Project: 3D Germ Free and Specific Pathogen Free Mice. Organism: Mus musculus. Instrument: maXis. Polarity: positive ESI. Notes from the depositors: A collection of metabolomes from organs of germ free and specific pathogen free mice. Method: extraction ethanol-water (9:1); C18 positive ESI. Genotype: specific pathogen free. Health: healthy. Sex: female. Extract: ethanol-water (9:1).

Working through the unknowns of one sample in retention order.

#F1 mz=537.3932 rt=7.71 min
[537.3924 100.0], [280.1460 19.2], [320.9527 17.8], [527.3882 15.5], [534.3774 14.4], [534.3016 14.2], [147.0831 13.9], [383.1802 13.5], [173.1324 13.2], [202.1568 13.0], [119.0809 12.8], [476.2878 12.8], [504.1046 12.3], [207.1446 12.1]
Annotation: Tentative composition C35H53O4+. Some main peaks are unassigned, so the spectrum may be mixed.

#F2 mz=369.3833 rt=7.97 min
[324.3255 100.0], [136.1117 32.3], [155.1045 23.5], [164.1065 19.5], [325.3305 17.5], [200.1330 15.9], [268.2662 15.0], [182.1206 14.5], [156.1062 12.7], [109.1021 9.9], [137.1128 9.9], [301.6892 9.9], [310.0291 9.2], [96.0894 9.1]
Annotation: Tentative composition C23H49N2O+.
Ranked candidates for C23H48N2O [M+H]+: Stearamidopropyl dimethylamine, CCCCCCCCCCCCCCCCCC(=O)NCCCN(C)C (46%); N-[3-(dimethylamino)propyl]-16-methylheptadecanamide, CC(C)CCCCCCCCCCCCCCC(=O)NCCCN(C)C (11%); other (43%)
Peak assignments: 324.3255: C21H42NO+ loss of C2H7N; 136.1117: C9H14N+; 109.1021: C8H13+

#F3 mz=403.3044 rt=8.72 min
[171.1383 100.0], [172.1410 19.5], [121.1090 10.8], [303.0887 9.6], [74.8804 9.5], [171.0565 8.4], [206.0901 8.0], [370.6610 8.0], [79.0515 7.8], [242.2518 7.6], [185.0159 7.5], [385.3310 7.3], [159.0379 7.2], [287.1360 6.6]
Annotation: [M+H]+ of C22H42O6; a weak lead is Triethylene glycol bis(2-ethylhexanoate), CCCCC(CC)C(=O)OCCOCCOCCOC(=O)C(CC)CCCC or something close to it.
Ranked candidates for C22H42O6 [M+H]+: Triethylene glycol bis(2-ethylhexanoate), CCCCC(CC)C(=O)OCCOCCOCCOC(=O)C(CC)CCCC (17%); other (83%)
Peak assignments: 171.1383: C10H19O2+

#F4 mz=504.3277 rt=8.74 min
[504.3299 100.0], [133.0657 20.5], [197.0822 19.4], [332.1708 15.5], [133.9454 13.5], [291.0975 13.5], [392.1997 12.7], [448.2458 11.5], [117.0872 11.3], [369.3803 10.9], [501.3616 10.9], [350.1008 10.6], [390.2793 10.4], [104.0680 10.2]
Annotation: Tentative composition C27H47NNaO6+. A better scan would help confirm this.

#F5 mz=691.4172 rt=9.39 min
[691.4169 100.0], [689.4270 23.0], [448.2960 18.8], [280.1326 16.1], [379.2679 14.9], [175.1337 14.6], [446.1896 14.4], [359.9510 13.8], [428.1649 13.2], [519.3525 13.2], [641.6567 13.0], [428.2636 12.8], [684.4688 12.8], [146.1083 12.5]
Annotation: Ion formula C40H60NaO8+; adduct and structure open. Another ion of the same compound would help confirm this.

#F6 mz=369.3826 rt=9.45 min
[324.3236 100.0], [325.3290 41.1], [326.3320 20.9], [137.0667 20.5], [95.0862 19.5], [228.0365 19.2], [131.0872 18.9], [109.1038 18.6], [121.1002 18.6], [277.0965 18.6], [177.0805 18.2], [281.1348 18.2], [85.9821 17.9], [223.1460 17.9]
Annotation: Tentative composition C23H49N2O+.

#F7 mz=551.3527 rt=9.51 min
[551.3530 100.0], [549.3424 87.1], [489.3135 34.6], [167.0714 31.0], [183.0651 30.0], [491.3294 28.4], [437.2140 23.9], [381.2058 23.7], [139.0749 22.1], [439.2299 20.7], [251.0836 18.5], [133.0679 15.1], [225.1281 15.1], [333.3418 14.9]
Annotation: Tentative composition C29H52NaO8+. A better scan would help confirm this.

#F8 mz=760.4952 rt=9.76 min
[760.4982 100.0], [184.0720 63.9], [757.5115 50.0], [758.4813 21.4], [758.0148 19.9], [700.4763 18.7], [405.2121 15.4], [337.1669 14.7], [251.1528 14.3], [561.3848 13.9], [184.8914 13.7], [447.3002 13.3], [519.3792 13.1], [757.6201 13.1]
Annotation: Neutral losses: C2H4O2 to 700.4763. No formula scored well. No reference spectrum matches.
